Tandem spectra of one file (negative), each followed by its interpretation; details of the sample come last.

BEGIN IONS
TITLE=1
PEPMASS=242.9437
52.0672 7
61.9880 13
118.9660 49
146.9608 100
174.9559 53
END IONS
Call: Reads as inorganic or metal-containing ion. This scan alone may not settle the call. (p = 0.78). tR 5.5 min. Collision energy 35.

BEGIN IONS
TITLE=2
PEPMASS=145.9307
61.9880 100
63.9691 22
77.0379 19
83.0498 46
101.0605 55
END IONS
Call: No confident match or formula. tR 5.3 min. Collision energy 35.

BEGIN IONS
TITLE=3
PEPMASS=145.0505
53.9756 16
57.9196 16
70.9879 16
83.0499 97 C5H7O-
100.9333 100
101.0603 73 C5H9O2-
137.9728 15
END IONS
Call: Composition C6H9O4-; not identified further. Class: Fatty Acyls. (p = 1.00). tR 5.4 min. Collision energy 35.

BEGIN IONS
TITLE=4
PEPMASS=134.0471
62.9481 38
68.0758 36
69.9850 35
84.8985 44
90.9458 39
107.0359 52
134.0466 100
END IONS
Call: Ion formula probably C5H4N5-. This scan alone may not settle the call. Some main peaks are unassigned, so the spectrum may be mixed. tR 5.5 min. Collision energy 35.

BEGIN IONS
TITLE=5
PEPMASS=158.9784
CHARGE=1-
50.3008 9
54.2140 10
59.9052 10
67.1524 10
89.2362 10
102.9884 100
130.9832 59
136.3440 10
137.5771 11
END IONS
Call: Likely magnesium adduct ion: MgC3H3O6-. This scan alone may not settle the call. (p = 0.84). tR 5.3 min. Collision energy 35.

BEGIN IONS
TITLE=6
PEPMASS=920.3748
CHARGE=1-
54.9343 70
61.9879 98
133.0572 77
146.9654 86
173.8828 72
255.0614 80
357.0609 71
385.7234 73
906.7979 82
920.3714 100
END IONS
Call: Ion formula probably C37H58N7O20-. This scan alone may not settle the call. Some main peaks are unassigned, so the spectrum may be mixed. tR 5.4 min. Collision energy 35.

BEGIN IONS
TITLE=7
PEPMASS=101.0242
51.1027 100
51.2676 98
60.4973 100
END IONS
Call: Composition C4H5O3-; not identified further. Possibly formed in the source. Some main peaks are unassigned, so the spectrum may be mixed. tR 5.4 min. Collision energy 35.

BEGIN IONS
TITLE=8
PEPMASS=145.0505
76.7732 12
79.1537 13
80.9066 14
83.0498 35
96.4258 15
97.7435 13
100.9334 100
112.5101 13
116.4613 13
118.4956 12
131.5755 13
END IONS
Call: Ion formula probably C6H9O4-. Some main peaks are unassigned, so the spectrum may be mixed. The spectrum may be mixed. tR 5.4 min. Collision energy 35.

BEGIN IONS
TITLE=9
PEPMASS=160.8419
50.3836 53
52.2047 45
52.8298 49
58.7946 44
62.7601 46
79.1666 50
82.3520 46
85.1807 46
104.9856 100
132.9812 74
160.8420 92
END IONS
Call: Reads as inorganic or metal-containing ion. This scan alone may not settle the call. (p = 0.78). tR 5.4 min. Collision energy 35.

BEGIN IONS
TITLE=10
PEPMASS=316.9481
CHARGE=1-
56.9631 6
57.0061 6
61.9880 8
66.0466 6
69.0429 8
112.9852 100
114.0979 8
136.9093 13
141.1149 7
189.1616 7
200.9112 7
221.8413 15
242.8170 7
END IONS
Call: Reads as inorganic or metal-containing ion. (p = 0.80). tR 5.5 min. Collision energy 35.

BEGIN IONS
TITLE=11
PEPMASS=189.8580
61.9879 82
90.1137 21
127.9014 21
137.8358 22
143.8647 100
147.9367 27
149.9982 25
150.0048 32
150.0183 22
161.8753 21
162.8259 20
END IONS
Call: Reads as inorganic or metal-containing ion. This scan alone may not settle the call. (p = 0.78). tR 5.4 min. Collision energy 35.

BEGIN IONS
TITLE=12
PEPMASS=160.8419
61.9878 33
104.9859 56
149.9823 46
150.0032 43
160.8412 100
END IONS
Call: Reads as inorganic or metal-containing ion. This scan alone may not settle the call. (p = 0.78). tR 5.4 min. Collision energy 35.

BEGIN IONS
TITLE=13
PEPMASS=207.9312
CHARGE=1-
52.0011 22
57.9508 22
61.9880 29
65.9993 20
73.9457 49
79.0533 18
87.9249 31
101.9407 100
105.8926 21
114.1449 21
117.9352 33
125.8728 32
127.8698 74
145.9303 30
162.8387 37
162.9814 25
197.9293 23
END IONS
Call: Reads as inorganic or metal-containing ion. (p = 0.80). tR 5.4 min. Collision energy 35.

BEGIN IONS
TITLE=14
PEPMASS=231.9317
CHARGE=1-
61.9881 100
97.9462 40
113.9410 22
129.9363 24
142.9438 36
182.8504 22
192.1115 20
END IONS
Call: Reads as inorganic or metal-containing ion. (p = 0.80). tR 5.5 min. Collision energy 35.

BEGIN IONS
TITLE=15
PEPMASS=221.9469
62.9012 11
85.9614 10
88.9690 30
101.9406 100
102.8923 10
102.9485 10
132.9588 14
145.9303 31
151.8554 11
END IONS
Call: Reads as inorganic or metal-containing ion. (p = 0.80). tR 5.4 min. Collision energy 35.

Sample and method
Source: Vibrio cholerae
Instrument: Thermo Fusion Orbitrap
Strain: N16961 background
Method: rp neg
Material: bacterial cells
Sample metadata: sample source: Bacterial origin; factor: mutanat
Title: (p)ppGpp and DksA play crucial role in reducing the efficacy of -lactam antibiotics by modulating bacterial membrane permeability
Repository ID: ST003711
